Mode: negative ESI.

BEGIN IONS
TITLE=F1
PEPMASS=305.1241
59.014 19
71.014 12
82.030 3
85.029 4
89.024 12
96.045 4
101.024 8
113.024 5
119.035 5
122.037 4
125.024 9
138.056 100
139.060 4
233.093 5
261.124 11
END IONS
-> Ion formula probably C13H21O8-. Much of the strong signal is not assigned to this ion. Collision energy 27.5.

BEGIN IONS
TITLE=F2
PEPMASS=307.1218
96.960 100 HO4S-
307.122 99 C13H23O6S- precursor
END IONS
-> Likely formula C13H24O6S ([M-H]-, ion C13H23O6S-). Collision energy 27.5.

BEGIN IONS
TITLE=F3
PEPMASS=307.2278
59.014 1 C2H3O2-
71.014 1 C3H3O2-
96.960 1
103.040 1 C4H7O3-
157.050 1
307.228 100 C19H31O3- precursor
END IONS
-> Likely formula C19H32O3 ([M-H]-, ion C19H31O3-). Collision energy 27.5.

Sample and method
Species named by the depositors: Camellia sinensis
Instrument: Q Exactive
Study: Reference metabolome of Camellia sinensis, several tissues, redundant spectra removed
